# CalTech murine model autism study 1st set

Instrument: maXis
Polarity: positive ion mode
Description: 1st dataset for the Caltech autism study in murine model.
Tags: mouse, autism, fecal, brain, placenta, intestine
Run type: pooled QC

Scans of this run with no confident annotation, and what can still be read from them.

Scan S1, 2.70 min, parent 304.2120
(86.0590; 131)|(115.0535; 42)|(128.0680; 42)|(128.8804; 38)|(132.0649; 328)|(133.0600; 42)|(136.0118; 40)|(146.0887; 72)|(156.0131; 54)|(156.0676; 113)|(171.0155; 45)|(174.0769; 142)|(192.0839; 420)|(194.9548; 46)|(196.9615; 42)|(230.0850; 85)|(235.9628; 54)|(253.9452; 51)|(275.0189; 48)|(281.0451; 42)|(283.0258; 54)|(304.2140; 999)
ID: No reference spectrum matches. No confident formula.

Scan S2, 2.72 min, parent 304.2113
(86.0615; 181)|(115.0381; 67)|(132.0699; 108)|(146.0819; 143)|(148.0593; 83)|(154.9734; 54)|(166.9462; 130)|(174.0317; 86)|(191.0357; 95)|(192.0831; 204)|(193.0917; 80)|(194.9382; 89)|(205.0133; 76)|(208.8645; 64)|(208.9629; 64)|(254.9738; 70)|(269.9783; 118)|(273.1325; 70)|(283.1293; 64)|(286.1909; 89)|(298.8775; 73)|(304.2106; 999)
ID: The ion is C15H30NO5+. A better scan would help confirm this.

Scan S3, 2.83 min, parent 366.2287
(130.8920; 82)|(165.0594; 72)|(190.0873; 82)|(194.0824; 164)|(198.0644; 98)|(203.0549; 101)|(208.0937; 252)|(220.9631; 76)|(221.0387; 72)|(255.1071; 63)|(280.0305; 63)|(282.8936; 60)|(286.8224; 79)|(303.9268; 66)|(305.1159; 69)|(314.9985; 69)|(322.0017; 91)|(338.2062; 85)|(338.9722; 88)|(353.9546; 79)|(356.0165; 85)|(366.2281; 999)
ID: Tentative composition C20H32NO5+. A better scan would help confirm this.

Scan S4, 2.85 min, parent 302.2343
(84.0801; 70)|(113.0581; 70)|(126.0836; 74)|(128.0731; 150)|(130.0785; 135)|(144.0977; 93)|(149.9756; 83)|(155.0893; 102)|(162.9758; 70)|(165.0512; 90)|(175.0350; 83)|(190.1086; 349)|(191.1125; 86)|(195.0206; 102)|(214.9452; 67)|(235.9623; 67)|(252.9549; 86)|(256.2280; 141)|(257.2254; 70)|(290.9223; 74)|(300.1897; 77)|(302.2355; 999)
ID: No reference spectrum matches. No confident formula. Neutral losses: CH2O2 to 256.2280.

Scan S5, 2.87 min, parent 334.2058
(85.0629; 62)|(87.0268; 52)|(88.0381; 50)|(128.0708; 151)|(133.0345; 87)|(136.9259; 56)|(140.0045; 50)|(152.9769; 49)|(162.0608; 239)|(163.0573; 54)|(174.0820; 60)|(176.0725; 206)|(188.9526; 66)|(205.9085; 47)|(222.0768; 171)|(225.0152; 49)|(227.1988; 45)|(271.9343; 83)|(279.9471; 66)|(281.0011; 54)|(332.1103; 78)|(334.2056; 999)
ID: The ion is C16H32NO4S+. A better scan would help confirm this.

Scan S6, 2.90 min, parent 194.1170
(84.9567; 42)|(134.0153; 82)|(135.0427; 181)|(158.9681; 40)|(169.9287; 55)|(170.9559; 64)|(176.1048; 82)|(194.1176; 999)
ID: The ion is C11H16NO2+.

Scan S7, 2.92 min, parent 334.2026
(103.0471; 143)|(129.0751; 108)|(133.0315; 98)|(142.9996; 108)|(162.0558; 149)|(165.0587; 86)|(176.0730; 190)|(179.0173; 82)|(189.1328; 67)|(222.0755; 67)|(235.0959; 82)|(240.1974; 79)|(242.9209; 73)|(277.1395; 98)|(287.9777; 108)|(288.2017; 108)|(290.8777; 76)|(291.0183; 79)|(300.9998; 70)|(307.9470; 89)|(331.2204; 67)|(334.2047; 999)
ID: Tentative composition C16H32NO4S+. A better scan would help confirm this.

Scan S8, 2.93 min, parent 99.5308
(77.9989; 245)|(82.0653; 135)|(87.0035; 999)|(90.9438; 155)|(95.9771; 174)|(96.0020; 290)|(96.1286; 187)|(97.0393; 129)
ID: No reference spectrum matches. No confident formula.

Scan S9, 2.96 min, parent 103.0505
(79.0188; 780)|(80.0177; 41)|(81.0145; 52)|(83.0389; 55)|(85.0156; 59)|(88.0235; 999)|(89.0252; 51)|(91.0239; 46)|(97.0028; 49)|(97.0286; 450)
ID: Tentative composition C3H7N2O2+. A better scan would help confirm this. Some main peaks are unassigned, so the spectrum may be mixed.

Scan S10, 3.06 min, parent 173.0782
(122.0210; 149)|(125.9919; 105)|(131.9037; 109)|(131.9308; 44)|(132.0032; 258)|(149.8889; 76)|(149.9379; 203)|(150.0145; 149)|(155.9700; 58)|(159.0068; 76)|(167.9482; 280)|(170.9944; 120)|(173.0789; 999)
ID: Tentative composition C6H14NaO4+. The call may need more than this one scan. Some main peaks are unassigned, so the spectrum may be mixed.

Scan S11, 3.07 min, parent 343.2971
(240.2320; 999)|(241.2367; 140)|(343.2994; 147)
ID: The ion is C19H39N2O3+. A better scan would help confirm this.
Annotated peaks: 240.2320 C15H30NO+

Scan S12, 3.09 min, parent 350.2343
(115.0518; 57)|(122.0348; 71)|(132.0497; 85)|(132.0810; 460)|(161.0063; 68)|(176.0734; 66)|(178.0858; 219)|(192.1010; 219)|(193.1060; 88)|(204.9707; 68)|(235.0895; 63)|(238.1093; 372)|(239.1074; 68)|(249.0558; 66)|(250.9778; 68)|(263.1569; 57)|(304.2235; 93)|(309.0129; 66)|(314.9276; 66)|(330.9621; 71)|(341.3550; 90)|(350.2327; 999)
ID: The ion is C20H32NO4+. A better scan would help confirm this.

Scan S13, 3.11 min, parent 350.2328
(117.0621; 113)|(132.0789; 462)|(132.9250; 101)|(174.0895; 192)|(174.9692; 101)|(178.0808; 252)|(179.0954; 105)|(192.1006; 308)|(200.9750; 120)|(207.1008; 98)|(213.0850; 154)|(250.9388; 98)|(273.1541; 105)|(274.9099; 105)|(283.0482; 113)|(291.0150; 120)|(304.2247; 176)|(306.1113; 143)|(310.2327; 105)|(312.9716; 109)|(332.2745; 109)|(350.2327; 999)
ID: The ion is C20H32NO4+.

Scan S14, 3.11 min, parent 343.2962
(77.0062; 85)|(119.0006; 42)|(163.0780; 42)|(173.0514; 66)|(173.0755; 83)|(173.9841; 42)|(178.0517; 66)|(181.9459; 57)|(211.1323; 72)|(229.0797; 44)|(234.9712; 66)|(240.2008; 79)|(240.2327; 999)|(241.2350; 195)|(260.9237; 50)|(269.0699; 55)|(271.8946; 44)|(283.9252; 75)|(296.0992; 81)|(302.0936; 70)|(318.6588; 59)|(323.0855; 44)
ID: Tentative composition C19H39N2O3+. Likely class: Carboxylic acids and derivatives.
Annotated peaks: 240.2327 C15H30NO+

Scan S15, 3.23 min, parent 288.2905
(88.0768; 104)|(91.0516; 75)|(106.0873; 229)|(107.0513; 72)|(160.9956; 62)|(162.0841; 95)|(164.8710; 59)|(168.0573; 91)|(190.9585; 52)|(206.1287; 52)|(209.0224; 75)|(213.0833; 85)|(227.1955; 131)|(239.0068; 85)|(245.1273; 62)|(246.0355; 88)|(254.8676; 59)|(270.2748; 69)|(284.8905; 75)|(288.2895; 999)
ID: The ion is C17H38NO2+.

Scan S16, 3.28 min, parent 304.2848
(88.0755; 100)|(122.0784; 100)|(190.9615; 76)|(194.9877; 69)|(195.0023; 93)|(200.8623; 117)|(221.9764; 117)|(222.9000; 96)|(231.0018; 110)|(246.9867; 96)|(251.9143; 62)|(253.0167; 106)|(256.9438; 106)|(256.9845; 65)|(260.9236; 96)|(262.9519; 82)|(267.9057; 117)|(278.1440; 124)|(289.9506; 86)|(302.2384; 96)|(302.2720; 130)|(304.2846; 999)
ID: Tentative composition C17H38NO3+. A better scan would help confirm this.

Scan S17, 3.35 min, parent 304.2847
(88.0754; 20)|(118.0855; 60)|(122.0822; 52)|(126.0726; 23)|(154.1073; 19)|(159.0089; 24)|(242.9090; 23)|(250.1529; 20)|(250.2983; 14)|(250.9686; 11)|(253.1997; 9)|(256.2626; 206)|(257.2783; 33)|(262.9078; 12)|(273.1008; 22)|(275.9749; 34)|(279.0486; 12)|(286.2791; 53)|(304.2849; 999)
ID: Tentative composition C17H38NO3+. A better scan would help confirm this.

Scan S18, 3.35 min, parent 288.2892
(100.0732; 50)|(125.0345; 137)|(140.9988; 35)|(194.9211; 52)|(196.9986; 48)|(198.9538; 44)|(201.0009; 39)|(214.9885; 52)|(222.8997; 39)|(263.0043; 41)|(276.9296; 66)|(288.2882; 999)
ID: Tentative composition C17H38NO2+.

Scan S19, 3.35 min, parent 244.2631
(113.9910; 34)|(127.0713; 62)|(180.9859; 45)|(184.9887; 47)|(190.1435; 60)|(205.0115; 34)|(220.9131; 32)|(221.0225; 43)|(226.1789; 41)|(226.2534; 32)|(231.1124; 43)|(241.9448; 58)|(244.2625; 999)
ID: Tentative composition C15H34NO+.

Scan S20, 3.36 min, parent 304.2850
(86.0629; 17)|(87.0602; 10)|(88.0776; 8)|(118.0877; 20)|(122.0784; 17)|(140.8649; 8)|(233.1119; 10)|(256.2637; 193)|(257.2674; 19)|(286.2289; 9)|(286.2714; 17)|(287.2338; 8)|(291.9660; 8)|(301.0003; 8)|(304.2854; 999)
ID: Tentative composition C17H38NO3+. A better scan would help confirm this.
Annotated peaks: 304.2854 C17H38NO3+ precursor; 286.2714 C17H36NO2+; 256.2637 C16H34NO+

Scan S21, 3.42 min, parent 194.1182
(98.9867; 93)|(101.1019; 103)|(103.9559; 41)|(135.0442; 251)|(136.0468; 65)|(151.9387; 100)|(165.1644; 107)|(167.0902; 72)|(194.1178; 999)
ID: Tentative composition C11H16NO2+. A better scan would help confirm this.

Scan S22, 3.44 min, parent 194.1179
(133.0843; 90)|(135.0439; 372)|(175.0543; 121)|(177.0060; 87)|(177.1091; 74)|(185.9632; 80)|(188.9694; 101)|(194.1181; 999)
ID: Tentative composition C11H16NO2+.
